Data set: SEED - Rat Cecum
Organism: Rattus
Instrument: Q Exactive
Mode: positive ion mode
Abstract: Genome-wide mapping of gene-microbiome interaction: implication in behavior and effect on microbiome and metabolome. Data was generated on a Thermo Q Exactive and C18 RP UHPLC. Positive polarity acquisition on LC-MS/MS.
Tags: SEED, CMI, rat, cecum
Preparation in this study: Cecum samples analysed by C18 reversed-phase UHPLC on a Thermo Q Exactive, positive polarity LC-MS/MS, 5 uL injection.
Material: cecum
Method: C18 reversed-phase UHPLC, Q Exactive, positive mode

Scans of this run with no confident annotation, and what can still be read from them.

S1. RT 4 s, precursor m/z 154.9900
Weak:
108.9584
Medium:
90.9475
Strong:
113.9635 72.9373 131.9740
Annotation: Likely inorganic or metal-containing ion. (p = 0.80)

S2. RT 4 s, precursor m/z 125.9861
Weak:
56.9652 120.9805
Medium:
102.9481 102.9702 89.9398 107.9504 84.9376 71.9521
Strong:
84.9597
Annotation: Likely inorganic or metal-containing ion. (p = 0.80)

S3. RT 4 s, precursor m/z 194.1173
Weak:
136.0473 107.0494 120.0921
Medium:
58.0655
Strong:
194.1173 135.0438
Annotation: Tentatively (4-carboxyphenyl)methyl-trimethylazanium, C[N+](C)(C)Cc1ccc(C(=O)O)cc1 (C11H16NO2, [M]+). (p = 0.58).
Possible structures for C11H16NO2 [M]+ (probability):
(4-carboxyphenyl)methyl-trimethylazanium, C[N+](C)(C)Cc1ccc(C(=O)O)cc1, p=58%
(3-carboxyphenyl)methyl-trimethylazanium, C[N+](C)(C)Cc1cccc(C(=O)O)c1, p=6%
something else, p=36%
Annotated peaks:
58.0655 C3H8N+
135.0438 C8H7O2+ loss of C3H9N
194.1173 C11H16NO2+ (precursor)

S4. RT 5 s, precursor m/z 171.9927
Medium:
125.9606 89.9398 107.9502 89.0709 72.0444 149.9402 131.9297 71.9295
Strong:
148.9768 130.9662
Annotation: Likely inorganic or metal-containing ion. (p = 0.80)

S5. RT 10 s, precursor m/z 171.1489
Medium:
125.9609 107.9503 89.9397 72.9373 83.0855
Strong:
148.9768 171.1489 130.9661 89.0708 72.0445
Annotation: Ion formula probably C9H19N2O+. Much of the strong signal is not assigned to this ion.

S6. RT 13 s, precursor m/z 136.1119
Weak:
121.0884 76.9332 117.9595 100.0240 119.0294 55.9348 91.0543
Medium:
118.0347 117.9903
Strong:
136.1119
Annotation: Ion formula probably C9H14N+.

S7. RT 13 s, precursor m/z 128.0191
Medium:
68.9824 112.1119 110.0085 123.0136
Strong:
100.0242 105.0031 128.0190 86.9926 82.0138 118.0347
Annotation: Likely magnesium adduct ion: MgC3H6NO3+. (p = 0.73)

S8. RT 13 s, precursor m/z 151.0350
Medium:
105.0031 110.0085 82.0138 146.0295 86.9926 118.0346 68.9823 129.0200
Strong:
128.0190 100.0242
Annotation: Likely magnesium adduct ion: MgC5H7N2O2+. (p = 0.79)
